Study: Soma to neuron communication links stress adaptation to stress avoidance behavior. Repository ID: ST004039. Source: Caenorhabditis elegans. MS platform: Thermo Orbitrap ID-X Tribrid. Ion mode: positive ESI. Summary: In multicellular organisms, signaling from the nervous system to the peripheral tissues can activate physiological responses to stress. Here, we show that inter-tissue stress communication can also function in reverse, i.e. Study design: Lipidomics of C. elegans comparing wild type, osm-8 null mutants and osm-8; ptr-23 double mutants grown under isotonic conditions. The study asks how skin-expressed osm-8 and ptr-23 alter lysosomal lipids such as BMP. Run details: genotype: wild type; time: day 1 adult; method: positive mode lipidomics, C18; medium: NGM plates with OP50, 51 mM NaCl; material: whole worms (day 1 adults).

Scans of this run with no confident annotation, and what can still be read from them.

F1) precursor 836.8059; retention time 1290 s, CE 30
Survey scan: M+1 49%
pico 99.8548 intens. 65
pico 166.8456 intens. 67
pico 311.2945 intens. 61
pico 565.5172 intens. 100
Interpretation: Ion formula probably C53H106NO5+.
Assigned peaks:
- 311.2945 = C20H39O2+
- 565.5172 = C36H69O4+

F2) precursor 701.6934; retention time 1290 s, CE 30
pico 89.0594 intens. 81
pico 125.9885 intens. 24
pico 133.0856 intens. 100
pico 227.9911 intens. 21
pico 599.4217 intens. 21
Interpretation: Fragments with one fitting formula: 133.0856 C6H13O3+, 89.0594 C4H9O2+.

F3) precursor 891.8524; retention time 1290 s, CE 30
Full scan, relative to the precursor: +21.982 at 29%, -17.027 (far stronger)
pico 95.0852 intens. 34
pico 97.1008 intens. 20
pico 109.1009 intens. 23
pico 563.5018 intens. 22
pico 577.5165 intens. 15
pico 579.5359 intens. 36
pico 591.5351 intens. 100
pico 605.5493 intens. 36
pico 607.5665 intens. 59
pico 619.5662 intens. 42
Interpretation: Fragments with one fitting formula: 109.1009 C8H13+, 97.1008 C7H13+, 95.0852 C7H11+.

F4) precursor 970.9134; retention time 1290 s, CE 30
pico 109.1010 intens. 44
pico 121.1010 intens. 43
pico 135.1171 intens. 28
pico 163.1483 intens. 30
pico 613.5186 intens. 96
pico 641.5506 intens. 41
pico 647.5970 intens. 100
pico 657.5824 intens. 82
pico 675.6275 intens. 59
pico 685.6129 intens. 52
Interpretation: Fragments with one fitting formula: 163.1483 C12H19+, 121.1010 C9H13+, 109.1010 C8H13+. The spectrum may be mixed.

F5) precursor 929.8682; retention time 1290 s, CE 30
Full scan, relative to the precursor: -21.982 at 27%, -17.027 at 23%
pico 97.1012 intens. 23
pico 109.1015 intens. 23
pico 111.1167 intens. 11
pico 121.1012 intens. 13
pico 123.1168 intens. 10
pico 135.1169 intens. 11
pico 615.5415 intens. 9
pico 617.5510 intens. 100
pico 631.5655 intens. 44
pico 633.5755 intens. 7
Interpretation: Fragments with one fitting formula: 135.1169 C10H15+, 123.1168 C9H15+, 121.1012 C9H13+, 111.1167 C8H15+, 97.1012 C7H13+.

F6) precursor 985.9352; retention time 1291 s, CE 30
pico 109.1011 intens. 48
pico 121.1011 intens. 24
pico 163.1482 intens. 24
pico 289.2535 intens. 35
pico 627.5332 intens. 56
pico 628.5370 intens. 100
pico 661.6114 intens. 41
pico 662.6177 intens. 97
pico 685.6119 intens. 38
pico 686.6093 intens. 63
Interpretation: Fragments with one fitting formula: 163.1482 C12H19+, 121.1011 C9H13+, 109.1011 C8H13+. The spectrum may be mixed.

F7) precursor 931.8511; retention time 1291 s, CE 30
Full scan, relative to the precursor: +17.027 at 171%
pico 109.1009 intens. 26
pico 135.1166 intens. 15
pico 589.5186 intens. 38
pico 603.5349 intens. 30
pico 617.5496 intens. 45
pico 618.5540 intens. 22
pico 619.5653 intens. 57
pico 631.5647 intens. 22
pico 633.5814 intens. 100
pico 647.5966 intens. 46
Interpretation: Ion formula probably C59H112NO6+.

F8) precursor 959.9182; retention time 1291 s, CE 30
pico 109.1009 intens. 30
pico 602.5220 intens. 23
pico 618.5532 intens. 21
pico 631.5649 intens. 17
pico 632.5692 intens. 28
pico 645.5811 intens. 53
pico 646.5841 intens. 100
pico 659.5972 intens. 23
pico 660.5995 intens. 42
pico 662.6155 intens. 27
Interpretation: Fragments with one fitting formula: 109.1009 C8H13+. The spectrum may be mixed.

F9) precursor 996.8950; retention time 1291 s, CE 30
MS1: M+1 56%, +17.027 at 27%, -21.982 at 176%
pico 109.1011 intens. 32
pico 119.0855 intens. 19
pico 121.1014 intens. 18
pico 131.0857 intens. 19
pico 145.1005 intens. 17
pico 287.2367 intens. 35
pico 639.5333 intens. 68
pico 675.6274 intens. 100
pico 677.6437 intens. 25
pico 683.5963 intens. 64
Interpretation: Ion formula probably C64H118NO6+.
Assigned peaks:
- 109.1011 = C8H13+
- 119.0855 = C9H11+
- 121.1014 = C9H13+
- 131.0857 = C10H11+
- 145.1005 = C11H13+
- 287.2367 = C20H31O+
- 639.5333 = C42H71O4+
- 675.6274 = C44H83O4+
- 677.6437 = C44H85O4+
- 683.5963 = C45H79O4+

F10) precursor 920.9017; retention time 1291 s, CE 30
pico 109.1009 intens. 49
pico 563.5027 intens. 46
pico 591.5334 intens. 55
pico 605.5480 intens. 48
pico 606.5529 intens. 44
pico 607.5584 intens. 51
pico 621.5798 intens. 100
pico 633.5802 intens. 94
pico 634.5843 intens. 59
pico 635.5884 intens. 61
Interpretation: Fragments with one fitting formula: 109.1009 C8H13+. The spectrum may be mixed.

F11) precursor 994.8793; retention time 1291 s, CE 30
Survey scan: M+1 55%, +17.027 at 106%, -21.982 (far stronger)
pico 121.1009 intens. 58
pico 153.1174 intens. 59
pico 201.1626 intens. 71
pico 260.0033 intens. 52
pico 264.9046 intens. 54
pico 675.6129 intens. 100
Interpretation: Ion formula probably C64H116NO6+.
Assigned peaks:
- 121.1009 = C9H13+
- 201.1626 = C15H21+
- 675.6129 = C43H81NO4+•

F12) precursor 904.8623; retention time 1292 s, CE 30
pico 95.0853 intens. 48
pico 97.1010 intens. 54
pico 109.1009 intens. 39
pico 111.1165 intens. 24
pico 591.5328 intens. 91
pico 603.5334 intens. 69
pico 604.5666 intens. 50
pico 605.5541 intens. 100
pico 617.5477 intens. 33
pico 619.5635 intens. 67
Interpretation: Fragments with one fitting formula: 111.1165 C8H15+, 109.1009 C8H13+, 97.1010 C7H13+, 95.0853 C7H11+. The spectrum may be mixed.

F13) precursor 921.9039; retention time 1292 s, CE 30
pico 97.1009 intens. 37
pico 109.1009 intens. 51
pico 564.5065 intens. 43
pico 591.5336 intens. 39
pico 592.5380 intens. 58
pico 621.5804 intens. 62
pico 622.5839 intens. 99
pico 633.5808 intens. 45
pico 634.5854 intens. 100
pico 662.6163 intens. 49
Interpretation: Fragments with one fitting formula: 109.1009 C8H13+, 97.1009 C7H13+. The spectrum may be mixed.

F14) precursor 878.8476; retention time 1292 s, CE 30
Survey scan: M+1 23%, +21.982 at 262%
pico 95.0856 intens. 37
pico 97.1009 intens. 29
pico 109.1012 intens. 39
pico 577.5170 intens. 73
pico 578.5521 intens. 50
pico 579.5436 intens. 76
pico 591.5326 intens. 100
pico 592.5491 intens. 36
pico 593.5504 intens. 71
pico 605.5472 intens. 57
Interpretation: Ion formula probably C56H110NO5+. What was isolated is the M+2 isotope of that ion.

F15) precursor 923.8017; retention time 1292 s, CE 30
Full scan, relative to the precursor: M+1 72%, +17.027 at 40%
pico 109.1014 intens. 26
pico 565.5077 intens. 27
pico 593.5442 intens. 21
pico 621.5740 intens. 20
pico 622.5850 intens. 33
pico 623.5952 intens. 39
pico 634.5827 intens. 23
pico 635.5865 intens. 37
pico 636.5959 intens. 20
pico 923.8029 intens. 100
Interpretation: Ion formula probably C58H108NaO6+. Another ion of the same compound would help confirm this.
